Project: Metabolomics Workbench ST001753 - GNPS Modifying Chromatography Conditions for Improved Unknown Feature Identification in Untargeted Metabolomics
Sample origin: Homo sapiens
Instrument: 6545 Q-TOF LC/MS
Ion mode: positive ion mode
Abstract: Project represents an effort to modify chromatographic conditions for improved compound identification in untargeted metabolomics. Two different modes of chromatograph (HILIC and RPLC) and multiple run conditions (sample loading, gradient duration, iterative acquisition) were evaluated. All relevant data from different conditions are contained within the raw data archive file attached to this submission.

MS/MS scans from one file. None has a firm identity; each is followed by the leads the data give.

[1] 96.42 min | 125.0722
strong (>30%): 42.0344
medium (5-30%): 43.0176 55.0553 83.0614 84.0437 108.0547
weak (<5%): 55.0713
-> Ion C6H9N2O+, likely [M+H]+ of C6H8N2O; structure open.

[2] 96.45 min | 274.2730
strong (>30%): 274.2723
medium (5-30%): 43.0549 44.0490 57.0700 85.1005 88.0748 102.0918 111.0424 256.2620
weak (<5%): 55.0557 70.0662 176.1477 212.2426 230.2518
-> Tentatively Lauryldiethanolamine, CCCCCCCCCCCCN(CCO)CCO or a related isomer (C16H35NO2, [M+H]+).
Structure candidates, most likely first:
- Lauryldiethanolamine, CCCCCCCCCCCCN(CCO)CCO as [M+H]+ 60%
- Palmitic acid, CCCCCCCCCCCCCCCC(=O)O as [M+NH4]+ 6%
- something else 34%

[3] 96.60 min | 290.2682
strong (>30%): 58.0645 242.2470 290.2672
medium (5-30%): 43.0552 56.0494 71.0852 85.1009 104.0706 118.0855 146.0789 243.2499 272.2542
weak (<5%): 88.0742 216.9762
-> Tentatively N,N-bis(2-hydroxyethyl)dodecan-1-amine oxide, CCCCCCCCCCCC[N+]([O-])(CCO)CCO or a related isomer (C16H35NO3, [M+H]+). Class: Organonitrogen compounds.
Structure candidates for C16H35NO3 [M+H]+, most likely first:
- N,N-bis(2-hydroxyethyl)dodecan-1-amine oxide, CCCCCCCCCCCC[N+]([O-])(CCO)CCO 63%
- something else 37%

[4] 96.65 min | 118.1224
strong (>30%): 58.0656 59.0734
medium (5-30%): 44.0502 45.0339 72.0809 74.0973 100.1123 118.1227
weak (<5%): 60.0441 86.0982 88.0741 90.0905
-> [M+H]+ of C6H15NO, probably N,N-Diethylethanolamine, CCN(CC)CCO. Class: Organonitrogen compounds.
Structure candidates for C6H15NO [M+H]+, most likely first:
- N,N-Diethylethanolamine, CCN(CC)CCO 80%
- something else 20%

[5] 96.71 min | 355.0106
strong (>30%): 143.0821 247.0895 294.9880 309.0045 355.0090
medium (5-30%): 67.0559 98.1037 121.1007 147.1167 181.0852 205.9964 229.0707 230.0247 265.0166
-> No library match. No confident formula. Precursor loses CH2O2 to 309.0045, C2H4O2 to 294.9880. By mass alone: 147.1167 C11H15+, 121.1007 C9H13+.

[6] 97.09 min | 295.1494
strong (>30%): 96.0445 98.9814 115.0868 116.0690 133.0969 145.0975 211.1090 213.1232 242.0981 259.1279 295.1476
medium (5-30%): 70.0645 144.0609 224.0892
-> Ion C11H23N2O7+, likely [M+H]+ of C11H22N2O7; structure open.
Structure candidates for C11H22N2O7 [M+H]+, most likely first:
- NCCCC(NCC(=O)C(O)C(O)C(O)CO)C(=O)O 15%
- NC(CCCNCC(=O)C(O)C(O)C(O)CO)C(=O)O (in silico) 12%
- NC(CCCNCC1(O)OCC(O)C(O)C1O)C(=O)O 4%
- something else 69%

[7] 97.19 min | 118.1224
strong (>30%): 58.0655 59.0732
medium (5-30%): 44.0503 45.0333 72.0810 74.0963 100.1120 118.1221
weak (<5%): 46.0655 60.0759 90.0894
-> [M+H]+ of C6H15NO, probably N,N-Diethylethanolamine, CCN(CC)CCO.
Structure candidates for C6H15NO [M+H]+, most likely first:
- N,N-Diethylethanolamine, CCN(CC)CCO 80%
- something else 20%

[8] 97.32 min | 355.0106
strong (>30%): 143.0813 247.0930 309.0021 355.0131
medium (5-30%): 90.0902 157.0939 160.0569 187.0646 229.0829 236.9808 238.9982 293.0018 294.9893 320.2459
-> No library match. No confident formula. Precursor loses C2H4O2 to 294.9893. By mass alone: 90.0902 C4H12NO+.

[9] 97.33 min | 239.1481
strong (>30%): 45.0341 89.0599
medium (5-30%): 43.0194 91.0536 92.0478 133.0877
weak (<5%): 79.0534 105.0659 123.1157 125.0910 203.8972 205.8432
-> [M+H]+ of C10H22O6; best candidate, uncertain: pentaethylene glycol, OCCOCCOCCOCCOCCO. Class: Organooxygen compounds.
Structure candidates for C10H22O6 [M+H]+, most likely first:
- pentaethylene glycol, OCCOCCOCCOCCOCCO 64%
- something else 36%

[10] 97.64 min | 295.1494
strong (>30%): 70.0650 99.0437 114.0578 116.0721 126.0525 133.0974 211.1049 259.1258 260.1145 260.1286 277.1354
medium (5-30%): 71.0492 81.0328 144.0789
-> Ion formula C11H23N2O7+; adduct and structure open.

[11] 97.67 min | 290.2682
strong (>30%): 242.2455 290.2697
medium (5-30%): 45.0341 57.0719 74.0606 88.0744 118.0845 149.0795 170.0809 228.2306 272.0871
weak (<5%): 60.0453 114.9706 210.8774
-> Ion formula C16H36NO3+; adduct and structure open. This scan alone may not settle the call.

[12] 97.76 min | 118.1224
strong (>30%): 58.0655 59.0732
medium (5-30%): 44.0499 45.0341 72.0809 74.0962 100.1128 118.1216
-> [M+H]+ of C6H15NO, probably N,N-Diethylethanolamine, CCN(CC)CCO.
Structure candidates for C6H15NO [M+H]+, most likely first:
- N,N-Diethylethanolamine, CCN(CC)CCO 80%
- something else 20%

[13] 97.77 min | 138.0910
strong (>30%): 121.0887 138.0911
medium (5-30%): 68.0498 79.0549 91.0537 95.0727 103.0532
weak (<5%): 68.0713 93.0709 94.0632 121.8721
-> Ion C8H12NO+, likely [M+H]+ of C8H11NO; structure open.
Structure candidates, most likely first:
- 2,4,6-Trimethylpyridine 1-oxide, Cc1cc(C)[n+]([O-])c(C)c1 as [M+H]+ 25%
- 1-hydroxy-2,4,5-trimethylpyridin-1-ium, Cc1cc(C)[n+](O)cc1C as [M]+ 13%
- 1-hydroxy-2,3,6-trimethylpyridin-1-ium, Cc1ccc(C)[n+](O)c1C as [M]+ 9%
- 1-hydroxy-2,3,4-trimethylpyridin-1-ium, Cc1cc[n+](O)c(C)c1C as [M]+ 7%
- 2,3,5-trimethyl-1-oxidopyridin-1-ium, Cc1cc(C)c(C)[n+]([O-])c1 as [M+H]+ 4%
- something else 42%

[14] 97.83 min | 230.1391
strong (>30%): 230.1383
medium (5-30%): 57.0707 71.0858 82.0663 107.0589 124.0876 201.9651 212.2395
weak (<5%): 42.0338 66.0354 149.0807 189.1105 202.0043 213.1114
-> Tentative composition C12H16N5+. This spectrum alone may not be enough to confirm it.

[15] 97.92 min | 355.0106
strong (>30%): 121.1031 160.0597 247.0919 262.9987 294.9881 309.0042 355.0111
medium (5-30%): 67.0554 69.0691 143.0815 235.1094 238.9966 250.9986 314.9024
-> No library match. No confident formula. Precursor loses CH2O2 to 309.0042, C2H4O2 to 294.9881. By mass alone: 69.0691 C5H9+.

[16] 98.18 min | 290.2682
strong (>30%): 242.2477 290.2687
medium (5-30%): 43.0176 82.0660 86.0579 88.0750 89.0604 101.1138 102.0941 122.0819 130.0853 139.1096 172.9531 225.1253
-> Ion C16H36NO3+, likely [M+H]+ of C16H35NO3; structure open.

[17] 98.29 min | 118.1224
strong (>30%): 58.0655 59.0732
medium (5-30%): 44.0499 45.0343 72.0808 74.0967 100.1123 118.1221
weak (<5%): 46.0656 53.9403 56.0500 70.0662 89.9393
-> [M+H]+ of C6H15NO, probably N,N-Diethylethanolamine, CCN(CC)CCO. Class: Organonitrogen compounds.
Structure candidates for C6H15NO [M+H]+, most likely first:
- N,N-Diethylethanolamine, CCN(CC)CCO 80%
- something else 20%

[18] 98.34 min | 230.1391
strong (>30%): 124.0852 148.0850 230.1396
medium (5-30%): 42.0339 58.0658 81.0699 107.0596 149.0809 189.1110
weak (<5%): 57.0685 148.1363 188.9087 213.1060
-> Ion formula C12H16N5+; adduct and structure open.

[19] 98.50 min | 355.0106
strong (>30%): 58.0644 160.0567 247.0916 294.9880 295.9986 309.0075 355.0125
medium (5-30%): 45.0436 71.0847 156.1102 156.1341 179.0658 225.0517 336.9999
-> Tentative composition C15H10ClF2N2O2S+.

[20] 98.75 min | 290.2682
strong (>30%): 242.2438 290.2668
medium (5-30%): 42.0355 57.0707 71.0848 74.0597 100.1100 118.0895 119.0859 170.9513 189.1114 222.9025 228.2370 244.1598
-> Tentative composition C16H36NO3+.

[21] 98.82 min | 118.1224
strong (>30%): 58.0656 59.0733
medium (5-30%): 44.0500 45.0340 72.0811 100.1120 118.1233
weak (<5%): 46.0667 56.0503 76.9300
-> [M+H]+ of C6H15NO, probably N,N-Diethylethanolamine, CCN(CC)CCO. Class: Organonitrogen compounds.
Structure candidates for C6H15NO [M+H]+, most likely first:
- N,N-Diethylethanolamine, CCN(CC)CCO 80%
- something else 20%

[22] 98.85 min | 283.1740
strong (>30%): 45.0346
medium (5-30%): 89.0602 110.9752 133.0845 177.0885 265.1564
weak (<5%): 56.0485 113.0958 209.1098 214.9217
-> Tentative composition C12H27O7+. This spectrum alone may not be enough to confirm it.

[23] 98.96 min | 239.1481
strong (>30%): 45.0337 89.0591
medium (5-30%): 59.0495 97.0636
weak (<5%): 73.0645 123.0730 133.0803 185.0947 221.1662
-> [M+H]+ of C10H22O6; best candidate, uncertain: pentaethylene glycol, OCCOCCOCCOCCOCCO.
Structure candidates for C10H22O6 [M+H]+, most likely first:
- pentaethylene glycol, OCCOCCOCCOCCOCCO 64%
- something else 36%

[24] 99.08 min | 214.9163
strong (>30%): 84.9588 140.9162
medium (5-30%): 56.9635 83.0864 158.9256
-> Reads as inorganic or metal-containing ion.

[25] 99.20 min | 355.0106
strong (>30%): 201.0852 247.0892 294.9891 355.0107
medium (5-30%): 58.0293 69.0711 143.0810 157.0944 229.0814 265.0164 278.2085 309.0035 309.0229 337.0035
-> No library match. No confident formula. Precursor loses C2H4O2 to 294.9891. By mass alone: 143.0810 C6H11N2O2+, 58.0293 C2H4NO+.

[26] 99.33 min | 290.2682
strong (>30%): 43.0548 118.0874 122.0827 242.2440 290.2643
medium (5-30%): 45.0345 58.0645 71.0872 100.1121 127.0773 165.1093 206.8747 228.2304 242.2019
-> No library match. No confident formula. By mass alone: 100.1121 C6H14N+, 45.0345 C2H5O+, 43.0548 C3H7+.

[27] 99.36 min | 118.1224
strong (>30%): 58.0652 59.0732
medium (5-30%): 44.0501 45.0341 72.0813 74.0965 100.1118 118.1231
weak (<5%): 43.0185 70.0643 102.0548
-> [M+H]+ of C6H15NO, probably N,N-Diethylethanolamine, CCN(CC)CCO.
Structure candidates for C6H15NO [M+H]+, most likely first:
- N,N-Diethylethanolamine, CCN(CC)CCO 80%
- something else 20%

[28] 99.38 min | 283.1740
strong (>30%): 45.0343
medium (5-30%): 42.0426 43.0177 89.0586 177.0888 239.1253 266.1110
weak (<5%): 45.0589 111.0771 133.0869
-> [M+H]+ of C12H26O7; best candidate, uncertain: Hexaethylene glycol, OCCOCCOCCOCCOCCOCCO. This spectrum alone may not be enough to confirm it.
Structure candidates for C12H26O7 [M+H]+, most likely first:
- Hexaethylene glycol, OCCOCCOCCOCCOCCOCCO 65%
- something else 35%

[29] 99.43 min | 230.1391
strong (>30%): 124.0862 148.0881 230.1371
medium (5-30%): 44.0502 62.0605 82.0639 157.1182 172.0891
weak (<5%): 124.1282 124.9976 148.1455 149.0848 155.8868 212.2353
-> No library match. No confident formula. By mass alone: 124.0862 C6H10N3+, 62.0605 C2H8NO+, 44.0502 C2H6N+.
